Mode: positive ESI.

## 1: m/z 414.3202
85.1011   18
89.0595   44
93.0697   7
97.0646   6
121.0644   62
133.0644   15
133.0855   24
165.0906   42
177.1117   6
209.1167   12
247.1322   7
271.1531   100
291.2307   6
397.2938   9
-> Ion C23H44NO5+, likely [M+NH4]+ of C23H40O5; structure open. Confidence 1.00. Observed at 339 s.
Candidates for C23H40O5 [M+NH4]+, with the chance of each: CCCCCCC(C)(C)c1ccc(OCCOCCOCCOCCO)cc1 (0.30) | none of these (0.70)
Assigned peaks: 85.1011: C6H13+ | 93.0697: C7H9+ | 97.0646: C6H9O+ | 121.0644: C8H9O+ | 133.0644: C9H9O+ | 165.0906: C10H13O2+ | 209.1167: C12H17O3+ | 271.1531: C14H23O5+ | 397.2938: C23H41O5+ (NH3 lost)

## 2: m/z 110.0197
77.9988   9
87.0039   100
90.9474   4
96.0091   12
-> Reads as magnesium adduct ion (MgC2H4N3O+). Confidence 0.92. Observed at 354 s.

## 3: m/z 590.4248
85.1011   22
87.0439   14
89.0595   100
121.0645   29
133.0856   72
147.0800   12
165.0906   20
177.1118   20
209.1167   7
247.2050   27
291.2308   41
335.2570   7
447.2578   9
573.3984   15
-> [M+NH4]+ of C31H56O9; a weak lead is CCCCCCCCCc1ccc(OCCOCCOCCOCCOCCOCCOCCOCCO)cc1 or something close to it. Likely class: Phenol ethers. Confidence 0.52. Observed at 336 s.
Candidates for C31H56O9 [M+NH4]+, with the chance of each: CCCCCCCCCc1ccc(OCCOCCOCCOCCOCCOCCOCCOCCO)cc1 (0.30) | CCCCCCC(C)(C)c1ccc(OCCOCCOCCOCCOCCOCCOCCOCCO)cc1 (0.20) | none of these (0.50)
Assigned peaks: 85.1011: C6H13+ | 87.0439: C4H7O2+ | 121.0645: C8H9O+ | 147.0800: C10H11O+ | 165.0906: C10H13O2+ | 209.1167: C12H17O3+ | 247.2050: C17H27O+ | 291.2308: C19H31O2+ | 447.2578: C22H39O9+ | 573.3984: C31H57O9+ (NH3 lost)

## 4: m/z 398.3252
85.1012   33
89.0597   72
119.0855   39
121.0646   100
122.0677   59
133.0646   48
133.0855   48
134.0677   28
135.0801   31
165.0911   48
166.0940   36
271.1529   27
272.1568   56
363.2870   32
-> Tentative composition C23H44NO4+. This scan alone may not settle the call. Confidence 0.81. Observed at 340 s.
Assigned peaks: 85.1012: C6H13+ | 119.0855: C9H11+ | 121.0646: C8H9O+ | 133.0646: C9H9O+ | 135.0801: C9H11O+ | 165.0911: C10H13O2+ | 363.2870: C23H39O3+ (H2O + NH3 lost)

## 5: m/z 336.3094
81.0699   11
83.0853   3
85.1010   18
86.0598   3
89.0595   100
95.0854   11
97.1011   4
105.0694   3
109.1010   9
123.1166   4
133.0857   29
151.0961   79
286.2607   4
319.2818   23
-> Likely Triethylene Glycol Monododecyl Ether, CCCCCCCCCCCCOCCOCCOCCO or a close isomer (C18H38O4, [M+NH4]+). Confidence 0.71. Observed at 351 s.
Candidates for C18H38O4 [M+NH4]+, with the chance of each: Triethylene Glycol Monododecyl Ether, CCCCCCCCCCCCOCCOCCOCCO (0.71) | 2-[2-[2-(10-methylundecoxy)ethoxy]ethoxy]ethanol, CC(C)CCCCCCCCCOCCOCCOCCO (0.06) | 2-[2-[2-(3-methylundecoxy)ethoxy]ethoxy]ethanol, CCCCCCCCC(C)CCOCCOCCOCCO (0.05) | 2-[2-[2-(9-methylundecoxy)ethoxy]ethoxy]ethanol, CCC(C)CCCCCCCCOCCOCCOCCO (0.04) | 2-[2-[2-(5-methylundecoxy)ethoxy]ethoxy]ethanol, CCCCCCC(C)CCCCOCCOCCOCCO (0.03) | none of these (0.11)
Assigned peaks: 81.0699: C6H9+ | 85.1010: C6H13+ | 95.0854: C7H11+ | 109.1010: C8H13+ | 151.0961: C6H15O4+

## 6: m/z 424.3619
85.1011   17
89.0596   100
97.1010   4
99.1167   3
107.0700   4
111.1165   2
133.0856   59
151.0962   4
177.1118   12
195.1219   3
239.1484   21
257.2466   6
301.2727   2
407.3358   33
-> Likely Laureth-5, CCCCCCCCCCCCOCCOCCOCCOCCOCCO or a close isomer (C22H46O6, [M+NH4]+). Likely class: Organooxygen compounds. Confidence 0.82. Observed at 349 s.
Candidates for C22H46O6 [M+NH4]+, with the chance of each: Laureth-5, CCCCCCCCCCCCOCCOCCOCCOCCOCCO (0.82) | none of these (0.18)
Assigned peaks: 85.1011: C6H13+ | 151.0962: C6H15O4+ | 239.1484: C10H23O6+ | 407.3358: C22H47O6+ (NH3 lost)

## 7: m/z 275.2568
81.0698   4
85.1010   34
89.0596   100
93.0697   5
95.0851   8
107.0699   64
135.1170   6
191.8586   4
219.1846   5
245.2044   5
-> Likely 2-(2-dodecoxyethoxy)ethanol, CCCCCCCCCCCCOCCOCCO or a close isomer (C16H34O3, [M+H]+). Likely class: Organooxygen compounds. Confidence 0.75. Observed at 351 s.
Candidates for C16H34O3 [M+H]+, with the chance of each: 2-(2-dodecoxyethoxy)ethanol, CCCCCCCCCCCCOCCOCCO (0.75) | none of these (0.25)
Assigned peaks: 85.1010: C6H13+ | 93.0697: C7H9+ | 95.0851: C7H11+ | 107.0699: C4H11O3+ | 135.1170: C10H15+

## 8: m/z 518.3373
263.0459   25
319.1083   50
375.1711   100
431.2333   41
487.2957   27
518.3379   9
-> Neutral losses: CH5N to 487.2957. Formula candidates: C30H49NO4P+, score 0.39. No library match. Observed at 355 s.

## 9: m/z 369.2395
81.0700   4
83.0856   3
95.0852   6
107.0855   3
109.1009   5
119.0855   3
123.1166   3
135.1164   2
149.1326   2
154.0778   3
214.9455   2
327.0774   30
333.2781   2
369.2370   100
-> Tentative composition C22H34NaO3+. This spectrum alone may not be enough to confirm it. Observed at 345 s.

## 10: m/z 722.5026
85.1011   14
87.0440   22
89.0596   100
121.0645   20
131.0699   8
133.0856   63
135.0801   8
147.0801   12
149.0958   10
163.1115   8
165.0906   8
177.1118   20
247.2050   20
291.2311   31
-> [M+NH4]+ of C37H68O12; a weak lead is CCCCCCCCCc1ccc(OCCOCCOCCOCCOCCOCCOCCOCCOCCOCCOCCO)cc1 or something close to it. Likely class: Phenol ethers. Confidence 0.52. Observed at 334 s.
Candidates for C37H68O12 [M+NH4]+, with the chance of each: CCCCCCCCCc1ccc(OCCOCCOCCOCCOCCOCCOCCOCCOCCOCCOCCO)cc1 (0.37) | CCCCCCC(C)(C)c1ccc(OCCOCCOCCOCCOCCOCCOCCOCCOCCOCCOCCO)cc1 (0.11) | CCC(C)CCC(CC)c1ccc(OCCOCCOCCOCCOCCOCCOCCOCCOCCOCCOCCO)cc1 (0.06) | none of these (0.46)
Assigned peaks: 85.1011: C6H13+ | 87.0440: C4H7O2+ | 89.0596: C4H9O2+ | 121.0645: C8H9O+ | 131.0699: C6H11O3+ | 133.0856: C6H13O3+ | 135.0801: C9H11O+ | 147.0801: C10H11O+ | 149.0958: C10H13O+ | 163.1115: C11H15O+ | 165.0906: C10H13O2+ | 177.1118: C8H17O4+ | 247.2050: C17H27O+ | 291.2311: C19H31O2+

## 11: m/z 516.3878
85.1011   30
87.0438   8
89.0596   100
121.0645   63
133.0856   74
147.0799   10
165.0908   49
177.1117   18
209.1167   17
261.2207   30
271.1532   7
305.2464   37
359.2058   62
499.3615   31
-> [M+NH4]+ of C28H50O7; a weak lead is CCCCCCCCCCc1ccc(OCCOCCOCCOCCOCCOCCO)cc1 or something close to it. Likely class: Benzene and substituted derivatives. Confidence 0.52. Observed at 348 s.
Candidates for C28H50O7 [M+NH4]+, with the chance of each: CCCCCCCCCCc1ccc(OCCOCCOCCOCCOCCOCCO)cc1 (0.30) | CCCCCCCC(C)(C)c1ccc(OCCOCCOCCOCCOCCOCCO)cc1 (in silico) (0.03) | none of these (0.67)
Assigned peaks: 85.1011: C6H13+ | 87.0438: C4H7O2+ | 121.0645: C8H9O+ | 147.0799: C10H11O+ | 165.0908: C10H13O2+ | 209.1167: C12H17O3+ | 261.2207: C18H29O+ | 271.1532: C14H23O5+ | 359.2058: C18H31O7+ | 499.3615: C28H51O7+ (NH3 lost)

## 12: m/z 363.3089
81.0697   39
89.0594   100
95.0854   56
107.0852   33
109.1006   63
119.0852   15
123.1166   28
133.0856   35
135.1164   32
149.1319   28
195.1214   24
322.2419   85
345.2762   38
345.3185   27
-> Tentative composition C20H43O5+. Confidence 0.53. Observed at 351 s.
Candidates for C20H42O5 [M+H]+, with the chance of each: 3,6,9,12-Tetraoxatetracosan-1-ol, CCCCCCCCCCCCOCCOCCOCCOCCO (0.07) | 1-[2-[2-(2-hydroxyethoxy)ethoxy]ethoxy]tetradecan-2-ol, CCCCCCCCCCCCC(O)COCCOCCOCCO (0.04) | none of these (0.89)
Assigned peaks: 81.0697: C6H9+ | 95.0854: C7H11+ | 107.0852: C8H11+ | 109.1006: C8H13+ | 119.0852: C9H11+ | 123.1166: C9H15+ | 135.1164: C10H15+ | 149.1319: C11H17+ | 195.1214: C8H19O5+

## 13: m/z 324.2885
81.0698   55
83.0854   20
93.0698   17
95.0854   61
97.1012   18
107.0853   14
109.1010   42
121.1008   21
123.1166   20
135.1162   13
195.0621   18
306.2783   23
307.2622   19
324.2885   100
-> Ion C20H38NO2+, likely [M+H]+ of C20H37NO2; structure open. Confidence 0.96. Observed at 340 s.
Assigned peaks: 81.0698: C6H9+ | 83.0854: C6H11+ | 93.0698: C7H9+ | 95.0854: C7H11+ | 97.1012: C7H13+ | 107.0853: C8H11+ | 109.1010: C8H13+ | 121.1008: C9H13+ | 123.1166: C9H15+ | 135.1162: C10H15+ | 306.2783: C20H36NO+ (H2O lost) | 307.2622: C20H35O2+ (NH3 lost) | 324.2885: precursor

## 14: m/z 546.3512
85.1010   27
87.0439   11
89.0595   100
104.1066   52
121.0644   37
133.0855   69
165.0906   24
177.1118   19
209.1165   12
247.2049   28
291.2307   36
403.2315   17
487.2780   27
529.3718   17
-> Tentatively the lipid LPC 18:0 (C26H54NO7P, [M+Na]+). Confidence 0.60. Observed at 334 s.
Assigned peaks: 85.1010: C6H13+ | 87.0439: C4H7O2+ | 104.1066: C5H14NO+ | 121.0644: C8H9O+ | 165.0906: C10H13O2+ | 209.1165: C12H17O3+ | 247.2049: C17H27O+ | 291.2307: C19H31O2+ | 487.2780: C23H45NaO7P+ (C3H9N lost)

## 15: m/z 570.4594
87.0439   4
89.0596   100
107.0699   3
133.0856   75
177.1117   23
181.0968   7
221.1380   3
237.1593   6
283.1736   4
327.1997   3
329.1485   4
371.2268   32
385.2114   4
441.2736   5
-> Fragments with one fitting formula: 133.0856 C6H13O3+, 89.0596 C4H9O2+. Often a marker: 133.0856 (polyethylene glycol unit), 89.0596 (polyethylene glycol unit); isomers are possible. No formula scored well. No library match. Observed at 360 s.

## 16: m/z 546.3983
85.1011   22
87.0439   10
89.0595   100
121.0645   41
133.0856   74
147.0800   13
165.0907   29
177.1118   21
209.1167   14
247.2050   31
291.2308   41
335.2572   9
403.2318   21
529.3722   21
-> [M+NH4]+ of C29H52O8; a weak lead is CCCCCCCCCc1ccc(OCCOCCOCCOCCOCCOCCOCCO)cc1 or something close to it. Likely class: Benzene and substituted derivatives. Confidence 0.52. Observed at 337 s.
Candidates for C29H52O8 [M+NH4]+, with the chance of each: CCCCCCCCCc1ccc(OCCOCCOCCOCCOCCOCCOCCO)cc1 (0.22) | CCCCCCC(C)(C)c1ccc(OCCOCCOCCOCCOCCOCCOCCO)cc1 (0.18) | none of these (0.60)
Assigned peaks: 85.1011: C6H13+ | 87.0439: C4H7O2+ | 121.0645: C8H9O+ | 147.0800: C10H11O+ | 165.0907: C10H13O2+ | 209.1167: C12H17O3+ | 247.2050: C17H27O+ | 291.2308: C19H31O2+ | 403.2318: C20H35O8+ | 529.3722: C29H53O8+ (NH3 lost)

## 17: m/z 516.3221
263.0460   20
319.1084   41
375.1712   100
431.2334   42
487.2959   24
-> Tentative composition C32H42N3O3+. This scan alone may not settle the call. Observed at 356 s.

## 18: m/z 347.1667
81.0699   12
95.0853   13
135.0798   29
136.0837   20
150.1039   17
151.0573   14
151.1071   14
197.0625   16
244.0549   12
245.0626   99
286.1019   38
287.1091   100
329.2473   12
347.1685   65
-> Fragments with one fitting formula: 151.1071 C5H15N2O3+, 135.0798 C9H11O+, 95.0853 C7H11+, 81.0699 C6H9+. Formula candidates: C20H27O3S+, score 0.14. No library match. Observed at 335 s.

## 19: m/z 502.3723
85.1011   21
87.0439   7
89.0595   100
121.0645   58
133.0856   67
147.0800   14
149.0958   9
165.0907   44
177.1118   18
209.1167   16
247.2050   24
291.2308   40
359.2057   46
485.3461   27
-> [M+NH4]+ of C27H48O7; a weak lead is CCCCCCCCCc1ccc(OCCOCCOCCOCCOCCOCCO)cc1 or something close to it. Likely class: Benzene and substituted derivatives. Confidence 0.51. Observed at 339 s.
Candidates for C27H48O7 [M+NH4]+, with the chance of each: CCCCCCC(C)(C)c1ccc(OCCOCCOCCOCCOCCOCCO)cc1 (0.21) | CCCCCCCCCc1ccc(OCCOCCOCCOCCOCCOCCO)cc1 (0.14) | none of these (0.65)
Assigned peaks: 85.1011: C6H13+ | 87.0439: C4H7O2+ | 121.0645: C8H9O+ | 147.0800: C10H11O+ | 149.0958: C10H13O+ | 165.0907: C10H13O2+ | 209.1167: C12H17O3+ | 247.2050: C17H27O+ | 359.2057: C18H31O7+ | 485.3461: C27H49O7+ (NH3 lost)

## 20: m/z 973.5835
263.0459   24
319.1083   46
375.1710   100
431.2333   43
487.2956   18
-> Tentative composition C58H87O8P2+. Confidence 0.83. Observed at 356 s.
Candidates for C29H43O4P [2M+H]+, with the chance of each: CC(C)(C)c1cc2c(c(C(C)(C)C)c1)OP(=O)(O)Oc1c(cc(C(C)(C)C)cc1C(C)(C)C)C2 (0.30) | none of these (0.70)
Assigned peaks: 263.0459: C13H12O4P+ | 319.1083: C17H20O4P+ | 375.1710: C21H28O4P+ | 431.2333: C25H36O4P+ | 487.2956: C29H44O4P+

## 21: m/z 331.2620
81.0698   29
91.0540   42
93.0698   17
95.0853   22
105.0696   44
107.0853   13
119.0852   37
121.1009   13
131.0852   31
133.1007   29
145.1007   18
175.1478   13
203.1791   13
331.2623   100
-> Ion C22H35O2+, likely [M+H]+ of C22H34O2; structure open. Likely class: Fatty Acyls. Confidence 0.81. Observed at 341 s.
Assigned peaks: 81.0698: C6H9+ | 91.0540: C7H7+ | 93.0698: C7H9+ | 95.0853: C7H11+ | 105.0696: C8H9+ | 107.0853: C8H11+ | 119.0852: C9H11+ | 121.1009: C9H13+ | 131.0852: C10H11+ | 133.1007: C10H13+ | 145.1007: C11H13+ | 175.1478: C13H19+ | 203.1791: C15H23+ | 331.2623: precursor

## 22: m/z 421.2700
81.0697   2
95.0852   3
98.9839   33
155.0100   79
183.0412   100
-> Tentative composition C21H42O6P+. Confidence 0.58. Observed at 351 s.
Assigned peaks: 98.9839: H4O4P+ | 155.0100: C3H8O5P+ | 183.0412: C5H12O5P+

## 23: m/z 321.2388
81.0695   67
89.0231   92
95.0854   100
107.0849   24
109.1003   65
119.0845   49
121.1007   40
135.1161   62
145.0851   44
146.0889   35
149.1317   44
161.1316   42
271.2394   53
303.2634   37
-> Tentative composition C18H34NaO3+. This scan alone may not settle the call. Confidence 0.87. Observed at 353 s.
Assigned peaks: 81.0695: C6H9+ | 89.0231: C3H5O3+ | 95.0854: C7H11+ | 107.0849: C8H11+ | 109.1003: C8H13+ | 119.0845: C9H11+ | 121.1007: C9H13+ | 135.1161: C10H15+ | 145.0851: C7H13O3+ | 149.1317: C11H17+ | 161.1316: C12H17+

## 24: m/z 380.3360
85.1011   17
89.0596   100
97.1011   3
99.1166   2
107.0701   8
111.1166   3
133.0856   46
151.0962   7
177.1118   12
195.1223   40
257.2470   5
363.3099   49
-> Likely 3,6,9,12-Tetraoxatetracosan-1-ol, CCCCCCCCCCCCOCCOCCOCCOCCO or a close isomer (C20H42O5, [M+NH4]+). Confidence 0.83. Observed at 350 s.
Candidates for C20H42O5 [M+NH4]+, with the chance of each: 3,6,9,12-Tetraoxatetracosan-1-ol, CCCCCCCCCCCCOCCOCCOCCOCCO (0.83) | 2-[2-[2-[2-(3-methylundecoxy)ethoxy]ethoxy]ethoxy]ethanol, CCCCCCCCC(C)CCOCCOCCOCCOCCO (0.06) | none of these (0.11)
Assigned peaks: 85.1011: C6H13+ | 107.0701: C4H11O3+ | 151.0962: C6H15O4+ | 195.1223: C8H19O5+ | 363.3099: C20H43O5+ (NH3 lost)

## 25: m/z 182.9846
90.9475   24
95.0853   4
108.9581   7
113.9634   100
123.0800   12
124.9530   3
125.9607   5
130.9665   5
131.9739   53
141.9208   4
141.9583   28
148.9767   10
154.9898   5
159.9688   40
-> Likely inorganic or metal-containing ion. Confidence 0.80. Observed at 345 s.

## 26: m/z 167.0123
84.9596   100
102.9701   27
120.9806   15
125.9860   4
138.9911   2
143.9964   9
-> Likely inorganic or metal-containing ion. Confidence 0.80. Observed at 346 s.

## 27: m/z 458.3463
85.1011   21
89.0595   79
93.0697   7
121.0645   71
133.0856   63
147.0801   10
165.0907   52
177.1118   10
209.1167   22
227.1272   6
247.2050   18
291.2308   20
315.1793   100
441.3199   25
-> [M+NH4]+ of C25H44O6; a weak lead is CCCCCCCCCc1ccc(OCCOCCOCCOCCOCCO)cc1 or something close to it. Likely class: Benzene and substituted derivatives. Confidence 0.51. Observed at 338 s.
Candidates for C25H44O6 [M+NH4]+, with the chance of each: CCCCCCC(C)(C)c1ccc(OCCOCCOCCOCCOCCO)cc1 (0.28) | CCCCCCCCCc1ccc(OCCOCCOCCOCCOCCO)cc1 (0.14) | none of these (0.58)
Assigned peaks: 85.1011: C6H13+ | 93.0697: C7H9+ | 121.0645: C8H9O+ | 147.0801: C10H11O+ | 165.0907: C10H13O2+ | 209.1167: C12H17O3+ | 227.1272: C12H19O4+ | 247.2050: C17H27O+ | 315.1793: C16H27O6+ | 441.3199: C25H45O6+ (NH3 lost)

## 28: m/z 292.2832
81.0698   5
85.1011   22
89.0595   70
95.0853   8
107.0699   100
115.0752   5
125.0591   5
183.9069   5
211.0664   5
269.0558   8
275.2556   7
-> [M+NH4]+ of C16H34O3; a weak lead is 2-(2-dodecoxyethoxy)ethanol, CCCCCCCCCCCCOCCOCCO or something close to it. Likely class: Organooxygen compounds. Confidence 0.53. Observed at 352 s.
Candidates for C16H34O3 [M+NH4]+, with the chance of each: 2-(2-dodecoxyethoxy)ethanol, CCCCCCCCCCCCOCCOCCO (0.53) | 2-[2-(10-methylundecoxy)ethoxy]ethanol, CC(C)CCCCCCCCCOCCOCCO (0.04) | 2-[2-(9-methylundecoxy)ethoxy]ethanol, CCC(C)CCCCCCCCOCCOCCO (0.03) | none of these (0.40)
Assigned peaks: 81.0698: C6H9+ | 85.1011: C6H13+ | 95.0853: C7H11+ | 107.0699: C4H11O3+ | 115.0752: C6H11O2+

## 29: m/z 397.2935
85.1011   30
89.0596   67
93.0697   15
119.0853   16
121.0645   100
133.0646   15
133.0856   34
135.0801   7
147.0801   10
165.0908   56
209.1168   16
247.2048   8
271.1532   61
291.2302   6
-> [M+H]+ of C23H40O5; a weak lead is nonoxynol 4, CCCCCCCCCc1ccc(OCCOCCOCCOCCO)cc1 or something close to it. Confidence 0.51. Observed at 337 s.
Candidates for C23H40O5 [M+H]+, with the chance of each: CCCCCCC(C)(C)c1ccc(OCCOCCOCCOCCO)cc1 (0.25) | nonoxynol 4, CCCCCCCCCc1ccc(OCCOCCOCCOCCO)cc1 (0.19) | none of these (0.56)
Assigned peaks: 85.1011: C6H13+ | 93.0697: C7H9+ | 119.0853: C9H11+ | 121.0645: C8H9O+ | 133.0646: C9H9O+ | 135.0801: C9H11O+ | 147.0801: C10H11O+ | 165.0908: C10H13O2+ | 209.1168: C12H17O3+ | 247.2048: C17H27O+ | 271.1532: C14H23O5+ | 291.2302: C19H31O2+

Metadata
Species: Homo sapiens
MS platform: Q Exactive
Material: tooth powder
Method: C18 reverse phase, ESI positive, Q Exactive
Extract: methanol-water (1:1)
Clinical group: no disease reported
Dataset: phase2 1000 teeth
MassIVE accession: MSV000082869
